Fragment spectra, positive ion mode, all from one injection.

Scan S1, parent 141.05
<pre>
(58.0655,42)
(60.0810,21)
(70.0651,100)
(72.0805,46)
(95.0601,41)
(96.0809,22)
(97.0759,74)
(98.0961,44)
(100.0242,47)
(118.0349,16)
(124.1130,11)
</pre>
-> No formula scored well. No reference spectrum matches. Eluted at 977 s.

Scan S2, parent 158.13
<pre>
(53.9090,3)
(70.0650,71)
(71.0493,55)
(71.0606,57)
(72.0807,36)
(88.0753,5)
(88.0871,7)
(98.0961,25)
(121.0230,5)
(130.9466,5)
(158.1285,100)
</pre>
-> Small ions: 98.0961 C6H12N+, 72.0807 C4H10N+, 71.0606 C3H7N2+, 71.0493 C4H7O+, 70.0650 C4H8N+. Often a marker: 70.0650 (proline immonium); isomers are possible. No formula scored well. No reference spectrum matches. Eluted at 978 s.

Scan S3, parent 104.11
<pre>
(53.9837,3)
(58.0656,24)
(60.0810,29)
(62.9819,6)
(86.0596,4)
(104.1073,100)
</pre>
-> No formula scored well. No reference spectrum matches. Eluted at 981 s.

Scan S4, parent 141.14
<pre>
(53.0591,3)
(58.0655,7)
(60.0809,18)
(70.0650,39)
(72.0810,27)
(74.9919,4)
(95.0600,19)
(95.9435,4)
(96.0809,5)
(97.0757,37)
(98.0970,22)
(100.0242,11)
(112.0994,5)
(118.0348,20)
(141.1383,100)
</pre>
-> Small ions: 97.0757 C5H9N2+, 72.0810 C4H10N+, 70.0650 C4H8N+, 60.0809 C3H10N+, 58.0655 C3H8N+. Often a marker: 70.0650 (proline immonium); isomers are possible. No formula scored well. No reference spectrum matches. Eluted at 982 s.

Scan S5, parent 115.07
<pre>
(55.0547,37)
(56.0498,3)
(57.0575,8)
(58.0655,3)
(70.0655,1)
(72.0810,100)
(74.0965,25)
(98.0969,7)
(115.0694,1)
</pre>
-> No formula scored well. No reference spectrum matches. Eluted at 982 s.

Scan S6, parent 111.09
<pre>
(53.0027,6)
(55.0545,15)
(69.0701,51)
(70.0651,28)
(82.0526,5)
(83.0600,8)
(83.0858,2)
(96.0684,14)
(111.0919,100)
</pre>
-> Small ions: 83.0600 C4H7N2+, 70.0651 C4H8N+, 69.0701 C5H9+, 55.0545 C4H7+. Often a marker: 70.0651 (proline immonium); isomers are possible. No formula scored well. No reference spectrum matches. Eluted at 983 s.

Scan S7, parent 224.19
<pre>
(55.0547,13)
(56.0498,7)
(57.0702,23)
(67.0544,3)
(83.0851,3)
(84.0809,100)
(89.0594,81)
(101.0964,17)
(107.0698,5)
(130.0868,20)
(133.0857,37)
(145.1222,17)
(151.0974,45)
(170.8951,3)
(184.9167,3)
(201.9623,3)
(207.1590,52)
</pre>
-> No formula scored well. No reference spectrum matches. Eluted at 984 s.

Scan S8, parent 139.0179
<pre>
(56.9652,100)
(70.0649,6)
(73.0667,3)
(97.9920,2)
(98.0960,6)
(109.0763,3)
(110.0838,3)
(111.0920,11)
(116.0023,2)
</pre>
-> Reads as inorganic or metal-containing ion. Eluted at 984 s.

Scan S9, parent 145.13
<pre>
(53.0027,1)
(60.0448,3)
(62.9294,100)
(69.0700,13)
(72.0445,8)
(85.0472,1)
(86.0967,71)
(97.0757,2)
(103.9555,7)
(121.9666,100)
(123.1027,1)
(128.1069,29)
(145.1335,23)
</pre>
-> No formula scored well. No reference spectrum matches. Eluted at 985 s.

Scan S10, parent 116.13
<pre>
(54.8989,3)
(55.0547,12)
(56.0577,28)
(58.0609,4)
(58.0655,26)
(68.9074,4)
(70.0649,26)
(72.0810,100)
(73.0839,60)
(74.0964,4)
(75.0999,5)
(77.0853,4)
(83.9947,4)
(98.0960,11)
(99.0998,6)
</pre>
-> Small ions: 72.0810 C4H10N+, 58.0655 C3H8N+. No formula scored well. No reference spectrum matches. Eluted at 986 s.

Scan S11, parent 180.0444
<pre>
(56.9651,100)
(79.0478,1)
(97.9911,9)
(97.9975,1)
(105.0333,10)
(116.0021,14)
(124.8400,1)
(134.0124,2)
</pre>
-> Reads as calcium adduct ion (CaC6H10N3O+). Eluted at 987 s.

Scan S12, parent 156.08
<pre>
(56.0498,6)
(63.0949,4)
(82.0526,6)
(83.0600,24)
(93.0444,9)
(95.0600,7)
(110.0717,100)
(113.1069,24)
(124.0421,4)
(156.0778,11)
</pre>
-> Small ions: 56.0498 C3H6N+. No formula scored well. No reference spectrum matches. Eluted at 989 s.

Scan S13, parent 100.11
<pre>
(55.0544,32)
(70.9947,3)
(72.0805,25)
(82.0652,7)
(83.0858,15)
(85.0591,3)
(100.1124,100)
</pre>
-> Small ions: 72.0805 C4H10N+. No formula scored well. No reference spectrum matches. Eluted at 991 s.

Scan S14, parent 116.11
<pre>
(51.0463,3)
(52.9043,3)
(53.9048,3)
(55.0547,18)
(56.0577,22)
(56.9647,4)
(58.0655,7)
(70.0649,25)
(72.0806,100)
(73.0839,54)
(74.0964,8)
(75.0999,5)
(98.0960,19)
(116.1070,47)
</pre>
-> No formula scored well. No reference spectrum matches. Eluted at 992 s.

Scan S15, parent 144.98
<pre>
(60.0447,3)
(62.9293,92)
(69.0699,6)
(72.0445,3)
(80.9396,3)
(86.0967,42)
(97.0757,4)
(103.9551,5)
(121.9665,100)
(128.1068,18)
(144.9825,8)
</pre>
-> Reads as inorganic or metal-containing ion. A better scan would help confirm this. Eluted at 993 s.

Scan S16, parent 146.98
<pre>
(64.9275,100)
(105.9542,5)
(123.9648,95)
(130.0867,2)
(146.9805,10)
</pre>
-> Reads as inorganic or metal-containing ion. Eluted at 995 s.

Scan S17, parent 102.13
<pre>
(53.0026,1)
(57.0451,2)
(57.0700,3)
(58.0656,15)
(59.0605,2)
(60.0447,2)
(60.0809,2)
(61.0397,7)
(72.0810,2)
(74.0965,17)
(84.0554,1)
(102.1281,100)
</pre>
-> Small ions: 58.0656 C3H8N+. No formula scored well. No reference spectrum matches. Eluted at 995 s.

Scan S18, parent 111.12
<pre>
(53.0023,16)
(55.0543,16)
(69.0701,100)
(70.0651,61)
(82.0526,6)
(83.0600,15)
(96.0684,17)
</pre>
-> No formula scored well. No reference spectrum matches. Eluted at 996 s.

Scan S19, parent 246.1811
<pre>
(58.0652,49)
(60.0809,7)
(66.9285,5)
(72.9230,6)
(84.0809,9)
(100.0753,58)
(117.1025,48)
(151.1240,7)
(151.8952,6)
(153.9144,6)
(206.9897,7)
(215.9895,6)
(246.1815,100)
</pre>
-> Small ions: 117.1025 C5H13N2O+, 100.0753 C5H10NO+, 84.0809 C5H10N+, 60.0809 C3H10N+, 58.0652 C3H8N+. No formula scored well. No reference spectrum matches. Eluted at 998 s.

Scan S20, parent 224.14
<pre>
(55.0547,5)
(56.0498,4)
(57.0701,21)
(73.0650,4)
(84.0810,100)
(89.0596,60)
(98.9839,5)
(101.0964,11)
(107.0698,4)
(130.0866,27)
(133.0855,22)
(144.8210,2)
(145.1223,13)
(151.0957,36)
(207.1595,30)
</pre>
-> Small ions: 145.1223 C8H17O2+, 130.0866 C6H12NO2+, 89.0596 C4H9O2+, 84.0810 C5H10N+, 57.0701 C4H9+. Often a marker: 89.0596 (polyethylene glycol unit), 84.0810 (lysine or pipecolate immonium); isomers are possible. No formula scored well. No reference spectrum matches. Eluted at 1000 s.

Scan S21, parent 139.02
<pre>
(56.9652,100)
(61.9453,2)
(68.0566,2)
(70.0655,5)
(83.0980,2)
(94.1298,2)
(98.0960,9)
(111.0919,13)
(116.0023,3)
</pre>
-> No formula scored well. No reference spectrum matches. Eluted at 1000 s.

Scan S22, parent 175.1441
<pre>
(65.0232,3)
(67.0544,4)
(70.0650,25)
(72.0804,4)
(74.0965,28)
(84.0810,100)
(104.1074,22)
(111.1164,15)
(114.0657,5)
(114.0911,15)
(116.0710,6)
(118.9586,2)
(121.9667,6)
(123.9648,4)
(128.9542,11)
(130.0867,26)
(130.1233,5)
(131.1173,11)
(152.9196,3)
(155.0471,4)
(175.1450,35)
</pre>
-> Small ions: 130.0867 C6H12NO2+, 104.1074 C5H14NO+, 84.0810 C5H10N+, 74.0965 C4H12N+, 70.0650 C4H8N+. Often a marker: 104.1074 (choline), 84.0810 (lysine or pipecolate immonium), 70.0650 (proline immonium); isomers are possible. No formula scored well. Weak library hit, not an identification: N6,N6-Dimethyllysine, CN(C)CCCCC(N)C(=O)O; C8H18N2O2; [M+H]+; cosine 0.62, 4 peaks. Eluted at 1001 s.

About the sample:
Sample origin: Homo sapiens
MS platform: Q Exactive
Study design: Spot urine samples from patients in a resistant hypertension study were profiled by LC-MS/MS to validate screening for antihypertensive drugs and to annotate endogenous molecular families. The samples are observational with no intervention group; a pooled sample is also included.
Smoking: NonSmoker
Extract: chloroform/methanol/water (1:3:1)
Clinical group: resistant hypertension patients
Material: urine
Method: pHILIC, Q Exactive, positive mode MS/MS
Project: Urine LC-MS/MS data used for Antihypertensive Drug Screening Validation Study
